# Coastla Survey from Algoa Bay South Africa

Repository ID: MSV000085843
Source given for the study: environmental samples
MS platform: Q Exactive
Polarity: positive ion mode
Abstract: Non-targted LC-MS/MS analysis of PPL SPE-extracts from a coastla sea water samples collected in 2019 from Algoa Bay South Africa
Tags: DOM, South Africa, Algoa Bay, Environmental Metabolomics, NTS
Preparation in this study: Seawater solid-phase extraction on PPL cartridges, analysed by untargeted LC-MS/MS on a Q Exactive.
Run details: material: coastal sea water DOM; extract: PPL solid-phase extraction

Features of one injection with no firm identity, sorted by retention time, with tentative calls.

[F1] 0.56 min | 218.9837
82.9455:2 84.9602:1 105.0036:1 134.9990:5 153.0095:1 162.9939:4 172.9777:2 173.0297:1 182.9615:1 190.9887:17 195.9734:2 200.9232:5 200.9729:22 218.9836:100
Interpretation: Likely inorganic or metal-containing ion. Estimated probability 0.80.

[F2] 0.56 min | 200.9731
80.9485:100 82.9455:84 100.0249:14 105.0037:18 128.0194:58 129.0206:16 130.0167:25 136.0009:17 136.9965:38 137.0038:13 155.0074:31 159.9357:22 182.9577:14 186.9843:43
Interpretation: Likely inorganic or metal-containing ion. A better scan would help confirm this. Estimated probability 0.78.

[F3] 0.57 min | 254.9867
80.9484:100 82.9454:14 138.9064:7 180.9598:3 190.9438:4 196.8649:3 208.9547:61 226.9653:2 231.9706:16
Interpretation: Likely inorganic or metal-containing ion. Estimated probability 0.80.

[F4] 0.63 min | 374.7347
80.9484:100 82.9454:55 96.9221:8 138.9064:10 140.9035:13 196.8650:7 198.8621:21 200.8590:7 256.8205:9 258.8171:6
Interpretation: Likely inorganic or metal-containing ion. Estimated probability 0.80.

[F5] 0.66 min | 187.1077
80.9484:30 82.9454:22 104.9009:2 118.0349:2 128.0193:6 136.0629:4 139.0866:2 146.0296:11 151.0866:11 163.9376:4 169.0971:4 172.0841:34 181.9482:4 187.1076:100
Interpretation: Ion formula probably C8H15N2O3+.

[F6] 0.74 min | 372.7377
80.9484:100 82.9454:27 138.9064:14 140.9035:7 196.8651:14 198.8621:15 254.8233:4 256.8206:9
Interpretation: Likely inorganic or metal-containing ion. Estimated probability 0.80.

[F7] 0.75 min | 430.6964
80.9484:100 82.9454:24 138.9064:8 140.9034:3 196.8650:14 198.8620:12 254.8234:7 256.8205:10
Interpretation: Likely inorganic or metal-containing ion. Estimated probability 0.80.

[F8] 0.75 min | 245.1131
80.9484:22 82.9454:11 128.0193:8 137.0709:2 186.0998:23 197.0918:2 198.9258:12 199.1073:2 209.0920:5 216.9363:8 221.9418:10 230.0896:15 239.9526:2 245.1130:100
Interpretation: Ion formula probably C10H17N2O5+. A better scan would help confirm this.

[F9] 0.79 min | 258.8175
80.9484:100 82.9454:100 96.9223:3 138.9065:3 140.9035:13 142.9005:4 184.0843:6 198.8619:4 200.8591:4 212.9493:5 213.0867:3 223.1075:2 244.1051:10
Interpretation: Likely inorganic or metal-containing ion. Estimated probability 0.80.

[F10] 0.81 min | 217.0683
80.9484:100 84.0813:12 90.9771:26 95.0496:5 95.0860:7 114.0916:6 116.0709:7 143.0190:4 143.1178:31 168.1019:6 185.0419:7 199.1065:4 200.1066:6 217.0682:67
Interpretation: Likely inorganic or metal-containing ion. A better scan would help confirm this. Estimated probability 0.78.

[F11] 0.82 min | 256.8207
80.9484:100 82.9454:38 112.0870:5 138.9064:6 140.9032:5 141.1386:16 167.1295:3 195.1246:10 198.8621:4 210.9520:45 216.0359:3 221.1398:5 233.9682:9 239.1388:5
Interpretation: Likely inorganic or metal-containing ion. A better scan would help confirm this. Estimated probability 0.78.

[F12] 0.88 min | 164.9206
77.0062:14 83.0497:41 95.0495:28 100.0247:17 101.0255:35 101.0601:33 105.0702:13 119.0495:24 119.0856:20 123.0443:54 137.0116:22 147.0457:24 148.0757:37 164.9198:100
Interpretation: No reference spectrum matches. No confident formula.

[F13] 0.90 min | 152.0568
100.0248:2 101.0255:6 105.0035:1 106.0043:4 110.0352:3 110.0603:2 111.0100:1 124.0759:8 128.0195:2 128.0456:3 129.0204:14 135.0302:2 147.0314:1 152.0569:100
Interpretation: The ion is C5H6N5O+.

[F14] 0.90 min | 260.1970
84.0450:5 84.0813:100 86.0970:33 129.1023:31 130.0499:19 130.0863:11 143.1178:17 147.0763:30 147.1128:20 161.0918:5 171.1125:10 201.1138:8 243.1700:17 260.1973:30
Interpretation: Tentatively H-Lys-Leu-OH, CC(C)CC(NC(=O)C(N)CCCCN)C(=O)O or a related isomer (C12H25N3O3, [M+H]+). Estimated probability 0.54.
Assigned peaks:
- 84.0450 C4H6NO+
- 84.0813 C5H10N+
- 86.0970 C5H12N+
- 129.1023 C6H13N2O+
- 130.0499 C5H8NO3+
- 130.0863 C6H12NO2+
- 143.1178 C7H15N2O+
- 147.0763 C5H11N2O3+
- 147.1128 C6H15N2O2+
- 161.0918 C6H13N2O3+ (C6H13N lost)
- 171.1125 C8H15N2O2+ (C4H11NO lost)
- 243.1700 C12H23N2O3+ (NH3 lost)
- 260.1973 C12H26N3O3+ (precursor)
Chance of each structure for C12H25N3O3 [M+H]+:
- 54% H-Lys-Leu-OH, CC(C)CC(NC(=O)C(N)CCCCN)C(=O)O
- 4% Lysyl-Isoleucine, CCC(C)C(NC(=O)C(N)CCCCN)C(=O)O
- 42% none of these

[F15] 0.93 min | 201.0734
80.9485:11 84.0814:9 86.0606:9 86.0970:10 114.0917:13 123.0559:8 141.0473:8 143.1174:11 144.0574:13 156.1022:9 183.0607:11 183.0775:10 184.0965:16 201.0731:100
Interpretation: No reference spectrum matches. No confident formula. Fragments with one fitting formula: 123.0559 C6H7N2O+.
